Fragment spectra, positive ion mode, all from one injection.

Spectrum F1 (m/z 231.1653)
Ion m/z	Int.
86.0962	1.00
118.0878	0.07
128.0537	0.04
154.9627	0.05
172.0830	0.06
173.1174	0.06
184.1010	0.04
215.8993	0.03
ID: Small ions: 86.0962 C5H12N+. RT = 1.4 min

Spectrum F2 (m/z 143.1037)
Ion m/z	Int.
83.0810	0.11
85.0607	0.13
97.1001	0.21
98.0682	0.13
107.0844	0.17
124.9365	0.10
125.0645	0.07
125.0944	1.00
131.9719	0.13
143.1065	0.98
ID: Losses from the precursor: H2O to 125.0944, 2 H2O to 107.0844, CH2O2 to 97.1001. Small ions: 97.1001 C7H13+. RT = 1.2 min

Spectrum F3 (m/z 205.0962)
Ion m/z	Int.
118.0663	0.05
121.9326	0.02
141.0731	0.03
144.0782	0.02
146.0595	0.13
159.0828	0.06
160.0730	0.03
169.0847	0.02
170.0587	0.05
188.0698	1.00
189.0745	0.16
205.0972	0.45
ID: Likely formula C11H12N2O2 ([M+H]+, ion C11H13N2O2+). A better scan would help confirm this. RT = 1.4 min.
Peak formulas, by exact mass: 118.0663: C8H8N+ loss of C3H5NO2 | 146.0595: C9H8NO+ loss of C2H5NO | 170.0587: C11H8NO+ loss of H2O + NH3 | 188.0698: C11H10NO2+ loss of NH3 | 205.0972: precursor
Candidates for C11H12N2O2 [M+H]+, with the chance of each: 2-(1H-indol-3-ylmethylamino)acetic acid, O=C(O)CNCc1c[nH]c2ccccc12 0.11 | Tryptophan, NC(Cc1c[nH]c2ccccc12)C(=O)O 0.04 | not listed 0.85

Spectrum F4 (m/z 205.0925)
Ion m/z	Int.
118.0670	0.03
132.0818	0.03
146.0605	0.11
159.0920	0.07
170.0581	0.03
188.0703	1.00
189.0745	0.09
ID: Formula candidates: C9H12F3N2+, score 0.17. RT = 1.7 min

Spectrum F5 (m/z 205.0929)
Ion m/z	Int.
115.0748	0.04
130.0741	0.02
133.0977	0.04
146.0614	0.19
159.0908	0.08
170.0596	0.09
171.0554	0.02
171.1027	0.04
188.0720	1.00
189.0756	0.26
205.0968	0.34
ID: Likely formula C11H12N2O2 ([M+H]+, ion C11H13N2O2+). RT = 1.0 min.
Peak formulas, by exact mass: 146.0614: C9H8NO+ loss of C2H5NO | 159.0908: C10H11N2+ loss of CH2O2 | 170.0596: C11H8NO+ loss of H2O + NH3 | 188.0720: C11H10NO2+ loss of NH3 | 205.0968: precursor
Candidates for C11H12N2O2 [M+H]+, with the chance of each: 2-(1H-indol-3-ylmethylamino)acetic acid, O=C(O)CNCc1c[nH]c2ccccc12 0.13 | Tryptophan, NC(Cc1c[nH]c2ccccc12)C(=O)O 0.05 | not listed 0.82

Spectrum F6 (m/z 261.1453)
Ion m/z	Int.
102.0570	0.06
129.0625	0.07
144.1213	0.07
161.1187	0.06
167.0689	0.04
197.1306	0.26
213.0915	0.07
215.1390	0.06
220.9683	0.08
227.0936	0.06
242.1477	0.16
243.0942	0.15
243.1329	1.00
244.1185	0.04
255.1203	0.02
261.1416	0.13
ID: Formula candidates: C11H21N2O5+, score 0.56. The first would be C11H20N2O5 as [M+H]+. Assuming C11H21N2O5+: main product ions: 243.1329 C11H19N2O4+, 215.1390 C10H19N2O3+, 197.1306 C10H17N2O2+, 161.1187 C8H17O3+. Losses from the precursor: CH2O2 + H2O to 197.1306. RT = 1.0 min

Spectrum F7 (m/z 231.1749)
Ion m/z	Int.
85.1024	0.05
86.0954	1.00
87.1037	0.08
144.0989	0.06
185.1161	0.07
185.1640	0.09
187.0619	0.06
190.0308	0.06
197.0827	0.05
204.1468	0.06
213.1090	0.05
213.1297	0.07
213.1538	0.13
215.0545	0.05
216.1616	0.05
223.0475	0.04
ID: Small ions: 85.1024 C6H13+. RT = 1.4 min

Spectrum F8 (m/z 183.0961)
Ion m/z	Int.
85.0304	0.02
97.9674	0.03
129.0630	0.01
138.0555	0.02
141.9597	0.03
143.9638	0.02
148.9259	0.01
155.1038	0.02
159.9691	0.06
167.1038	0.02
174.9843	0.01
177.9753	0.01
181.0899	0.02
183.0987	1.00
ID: Reads as inorganic or metal-containing ion. A better scan would help confirm this. RT = 1.5 min

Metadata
Organism: Mus musculus
Acquired on: maXis
Preparation in this study: Mouse samples and SA113 culture extracts (EtOAc/CHCl3 or MeOH) analysed by LC-MS on a maXis qTOF instrument.
Group: G3
Title: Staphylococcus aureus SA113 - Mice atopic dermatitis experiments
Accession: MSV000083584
